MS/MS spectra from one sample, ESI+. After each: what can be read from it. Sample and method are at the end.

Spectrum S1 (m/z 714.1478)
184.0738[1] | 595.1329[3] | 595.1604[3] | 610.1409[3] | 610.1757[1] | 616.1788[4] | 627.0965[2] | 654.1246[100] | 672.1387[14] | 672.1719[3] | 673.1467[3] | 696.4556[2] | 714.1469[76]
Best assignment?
Losses from the precursor: C2H2O to 672.1387, C2H4O2 to 654.1246. tR 1.0 min.

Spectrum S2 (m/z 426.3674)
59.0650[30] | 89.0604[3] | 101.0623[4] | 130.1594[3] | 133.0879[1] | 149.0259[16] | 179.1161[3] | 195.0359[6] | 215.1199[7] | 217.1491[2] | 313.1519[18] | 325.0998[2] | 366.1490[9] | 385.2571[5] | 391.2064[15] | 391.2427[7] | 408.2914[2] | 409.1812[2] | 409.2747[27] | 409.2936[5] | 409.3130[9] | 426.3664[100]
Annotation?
By mass alone: 130.1594 C8H20N+, 89.0604 C4H9O2+. tR 1.0 min.

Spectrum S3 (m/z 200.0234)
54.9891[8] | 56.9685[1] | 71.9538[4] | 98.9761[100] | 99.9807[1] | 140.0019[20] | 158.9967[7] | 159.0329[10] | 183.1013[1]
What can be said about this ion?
Probably not a sample metabolite as such: calcium adduct ion, CaC6H10NO4+. Estimated probability 0.80. tR 1.2 min.

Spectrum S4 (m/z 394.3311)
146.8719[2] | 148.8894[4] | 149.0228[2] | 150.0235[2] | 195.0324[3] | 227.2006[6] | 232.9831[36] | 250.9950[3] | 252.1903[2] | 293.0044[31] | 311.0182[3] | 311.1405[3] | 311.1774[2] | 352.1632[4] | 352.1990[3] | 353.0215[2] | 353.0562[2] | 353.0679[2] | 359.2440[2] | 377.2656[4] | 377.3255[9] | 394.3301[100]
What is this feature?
Ion formula C22H45NNaO3+; adduct and structure open. This ion alone may not settle the call. tR 1.5 min.

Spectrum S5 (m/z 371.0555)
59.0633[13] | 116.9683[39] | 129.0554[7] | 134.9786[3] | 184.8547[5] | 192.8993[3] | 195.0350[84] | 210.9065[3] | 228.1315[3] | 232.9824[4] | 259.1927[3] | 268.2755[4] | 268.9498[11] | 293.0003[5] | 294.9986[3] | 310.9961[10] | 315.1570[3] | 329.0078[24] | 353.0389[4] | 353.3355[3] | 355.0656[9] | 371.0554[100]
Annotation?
Reads as metal adduct ion. Estimated probability 0.78. tR 1.5 min.

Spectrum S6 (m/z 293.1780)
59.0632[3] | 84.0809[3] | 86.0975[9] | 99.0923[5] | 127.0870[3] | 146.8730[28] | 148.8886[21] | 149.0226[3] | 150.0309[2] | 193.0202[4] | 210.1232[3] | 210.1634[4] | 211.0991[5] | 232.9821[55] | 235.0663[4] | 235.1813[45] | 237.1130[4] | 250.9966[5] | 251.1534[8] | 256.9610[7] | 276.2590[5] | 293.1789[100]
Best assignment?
By mass alone: 99.0923 C5H11N2+, 86.0975 C5H12N+. Possible markers: 86.0975 (leucine or isoleucine immonium). tR 1.7 min.

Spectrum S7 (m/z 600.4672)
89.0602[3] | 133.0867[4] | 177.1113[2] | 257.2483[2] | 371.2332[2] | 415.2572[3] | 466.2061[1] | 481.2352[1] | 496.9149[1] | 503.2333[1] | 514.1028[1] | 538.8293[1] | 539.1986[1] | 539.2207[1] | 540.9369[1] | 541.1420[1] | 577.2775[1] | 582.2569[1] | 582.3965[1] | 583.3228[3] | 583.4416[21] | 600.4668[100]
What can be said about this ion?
Tentatively Polidocanol, CCCCCCCCCCCCOCCOCCOCCOCCOCCOCCOCCOCCOCCO or a related isomer (C30H62O10, [M+NH4]+). Estimated probability 0.58. tR 1.7 min.
Chance of each structure for C30H62O10 [M+NH4]+: 0.58 Polidocanol, CCCCCCCCCCCCOCCOCCOCCOCCOCCOCCOCCOCCOCCO; 0.42 not listed
Assigned peaks: 89.0602: C4H9O2+; 133.0867: C6H13O3+; 177.1113: C8H17O4+; 257.2483: C16H33O2+; 415.2572: C18H39O10+; 583.4416: C30H63O10+; 600.4668: precursor

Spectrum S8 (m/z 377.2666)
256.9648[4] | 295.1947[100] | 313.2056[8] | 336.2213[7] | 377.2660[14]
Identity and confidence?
Ion formula C21H38NaO4+; adduct and structure open. This ion alone may not settle the call. Some main peaks are unassigned, so the spectrum may be mixed. tR 2.2 min.

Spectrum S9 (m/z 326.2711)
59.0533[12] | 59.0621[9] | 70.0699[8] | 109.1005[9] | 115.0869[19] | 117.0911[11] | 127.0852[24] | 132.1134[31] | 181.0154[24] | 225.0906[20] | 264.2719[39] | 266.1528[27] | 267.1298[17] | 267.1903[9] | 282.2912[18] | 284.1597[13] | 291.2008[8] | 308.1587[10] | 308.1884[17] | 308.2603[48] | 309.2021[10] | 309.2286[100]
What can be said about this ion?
Losses from the precursor: H2O to 308.2603. By mass alone: 115.0869 C5H11N2O+. tR 2.3 min.

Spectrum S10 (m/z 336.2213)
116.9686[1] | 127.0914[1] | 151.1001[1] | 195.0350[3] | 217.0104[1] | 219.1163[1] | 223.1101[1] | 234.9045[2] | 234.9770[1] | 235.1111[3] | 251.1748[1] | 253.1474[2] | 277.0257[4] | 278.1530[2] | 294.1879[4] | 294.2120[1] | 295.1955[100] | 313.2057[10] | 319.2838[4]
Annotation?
Tentative formulas, best first: C16H34NO4S+ 0.12. tR 2.3 min.

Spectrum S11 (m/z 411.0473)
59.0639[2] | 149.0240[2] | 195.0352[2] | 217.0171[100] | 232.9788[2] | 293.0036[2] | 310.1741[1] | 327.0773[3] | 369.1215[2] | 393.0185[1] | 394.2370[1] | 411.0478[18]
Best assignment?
Tentative formulas, best first: C20H15N2O4S2+ 0.11. tR 2.3 min.

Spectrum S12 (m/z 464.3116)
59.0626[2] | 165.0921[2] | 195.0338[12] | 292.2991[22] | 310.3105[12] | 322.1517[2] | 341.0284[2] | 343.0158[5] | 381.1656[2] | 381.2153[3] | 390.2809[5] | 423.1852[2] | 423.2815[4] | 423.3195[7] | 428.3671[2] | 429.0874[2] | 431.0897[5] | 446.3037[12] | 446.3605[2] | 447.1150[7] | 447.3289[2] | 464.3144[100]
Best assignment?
Tentatively the lipid LPE O-18:2 (C23H46NO6P, [M+H]+). tR 2.3 min.

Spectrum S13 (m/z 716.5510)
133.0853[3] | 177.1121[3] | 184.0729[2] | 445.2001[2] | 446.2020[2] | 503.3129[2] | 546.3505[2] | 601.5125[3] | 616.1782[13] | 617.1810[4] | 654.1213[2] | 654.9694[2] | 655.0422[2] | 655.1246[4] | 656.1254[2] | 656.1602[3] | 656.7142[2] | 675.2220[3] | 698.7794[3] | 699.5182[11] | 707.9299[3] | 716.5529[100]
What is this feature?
Best ion formula, uncertain: C36H78NO12+. This spectrum alone may not be enough to confirm it. tR 2.3 min.

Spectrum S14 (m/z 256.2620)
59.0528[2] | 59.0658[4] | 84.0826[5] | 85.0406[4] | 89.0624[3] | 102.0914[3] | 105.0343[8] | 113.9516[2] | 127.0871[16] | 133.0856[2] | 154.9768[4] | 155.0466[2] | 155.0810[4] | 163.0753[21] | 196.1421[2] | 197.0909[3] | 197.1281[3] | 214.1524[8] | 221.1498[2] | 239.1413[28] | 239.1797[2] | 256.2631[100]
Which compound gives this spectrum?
Best ion formula, uncertain: C16H34NO+. This spectrum alone may not be enough to confirm it. tR 2.5 min.

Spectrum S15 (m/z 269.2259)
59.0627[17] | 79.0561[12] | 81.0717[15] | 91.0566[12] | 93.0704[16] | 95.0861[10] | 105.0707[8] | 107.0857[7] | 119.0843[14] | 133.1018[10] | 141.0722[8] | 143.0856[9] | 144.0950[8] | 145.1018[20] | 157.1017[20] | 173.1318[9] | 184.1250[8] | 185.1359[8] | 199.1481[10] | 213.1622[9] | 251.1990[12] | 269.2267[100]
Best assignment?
Best ion formula, uncertain: C20H29+. tR 2.6 min.

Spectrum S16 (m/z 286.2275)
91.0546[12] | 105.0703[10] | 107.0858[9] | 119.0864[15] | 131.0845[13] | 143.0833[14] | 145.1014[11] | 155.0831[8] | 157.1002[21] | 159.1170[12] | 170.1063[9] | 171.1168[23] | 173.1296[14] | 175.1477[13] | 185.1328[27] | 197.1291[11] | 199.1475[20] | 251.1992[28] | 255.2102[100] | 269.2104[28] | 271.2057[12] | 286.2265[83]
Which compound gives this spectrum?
By mass alone: 171.1168 C13H15+, 159.1170 C12H15+, 145.1014 C11H13+, 119.0864 C9H11+, 107.0858 C8H11+, 105.0703 C8H9+, 91.0546 C7H7+. tR 2.6 min.

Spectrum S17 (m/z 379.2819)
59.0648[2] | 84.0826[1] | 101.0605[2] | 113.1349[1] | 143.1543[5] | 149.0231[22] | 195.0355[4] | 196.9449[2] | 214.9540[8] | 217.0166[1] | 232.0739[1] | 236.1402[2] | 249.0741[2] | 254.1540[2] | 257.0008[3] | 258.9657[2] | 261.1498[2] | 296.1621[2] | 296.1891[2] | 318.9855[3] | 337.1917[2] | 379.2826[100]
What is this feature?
By mass alone: 143.1543 C8H19N2+, 101.0605 C5H9O2+. tR 2.9 min.

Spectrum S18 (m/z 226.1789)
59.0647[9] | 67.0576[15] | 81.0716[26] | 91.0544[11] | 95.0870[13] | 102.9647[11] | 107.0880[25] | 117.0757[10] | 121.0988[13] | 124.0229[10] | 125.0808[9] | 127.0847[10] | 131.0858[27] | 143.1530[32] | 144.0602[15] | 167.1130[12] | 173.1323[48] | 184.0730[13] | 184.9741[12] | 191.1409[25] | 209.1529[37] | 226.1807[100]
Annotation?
Best ion formula, uncertain: C13H24NO2+. tR 3.0 min.

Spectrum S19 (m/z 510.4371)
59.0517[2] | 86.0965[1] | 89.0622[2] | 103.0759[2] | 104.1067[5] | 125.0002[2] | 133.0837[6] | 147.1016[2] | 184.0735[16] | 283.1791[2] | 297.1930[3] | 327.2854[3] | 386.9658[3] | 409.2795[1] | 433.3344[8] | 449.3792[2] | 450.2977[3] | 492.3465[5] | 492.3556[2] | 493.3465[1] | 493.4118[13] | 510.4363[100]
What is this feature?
Losses from the precursor: NH3 to 493.4118. By mass alone: 104.1067 C5H14NO+, 86.0965 C5H12N+. Possible markers: 104.1067 (choline). tR 3.0 min.

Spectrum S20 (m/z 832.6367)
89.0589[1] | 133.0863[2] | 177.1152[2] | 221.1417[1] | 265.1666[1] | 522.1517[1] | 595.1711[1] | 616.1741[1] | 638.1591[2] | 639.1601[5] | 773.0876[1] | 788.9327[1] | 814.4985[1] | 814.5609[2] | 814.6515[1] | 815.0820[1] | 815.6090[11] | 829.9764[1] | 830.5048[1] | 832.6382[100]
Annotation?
Losses from the precursor: NH3 to 815.6090. By mass alone: 89.0589 C4H9O2+. tR 3.0 min.

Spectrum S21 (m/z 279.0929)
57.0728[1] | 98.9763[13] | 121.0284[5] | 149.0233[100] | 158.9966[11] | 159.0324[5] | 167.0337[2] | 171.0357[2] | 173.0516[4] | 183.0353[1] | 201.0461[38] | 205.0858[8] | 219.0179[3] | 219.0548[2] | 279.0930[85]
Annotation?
Ion formula C18H16OP+; adduct and structure open. Some main peaks are unassigned, so the spectrum may be mixed. tR 3.1 min.

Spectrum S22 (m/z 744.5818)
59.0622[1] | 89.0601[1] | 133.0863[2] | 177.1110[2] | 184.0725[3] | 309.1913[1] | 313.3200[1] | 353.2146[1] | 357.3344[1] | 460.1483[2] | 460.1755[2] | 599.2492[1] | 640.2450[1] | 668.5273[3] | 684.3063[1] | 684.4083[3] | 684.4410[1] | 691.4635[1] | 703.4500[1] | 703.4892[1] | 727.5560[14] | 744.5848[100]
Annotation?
Best ion formula, uncertain: C38H82NO12+. This spectrum alone may not be enough to confirm it. Estimated probability 0.59. tR 3.1 min.
Assigned peaks: 89.0601: C4H9O2+; 133.0863: C6H13O3+; 184.0725: C9H12O4+•; 309.1913: C14H29O7+; 357.3344: C22H45O3+; 668.5273: C35H74NO10+; 727.5560: C38H79O12+; 744.5848: precursor

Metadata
Organism: Homo sapiens
Method: QTOF positive mode
Material: white subcutaneous adipose tissue
Data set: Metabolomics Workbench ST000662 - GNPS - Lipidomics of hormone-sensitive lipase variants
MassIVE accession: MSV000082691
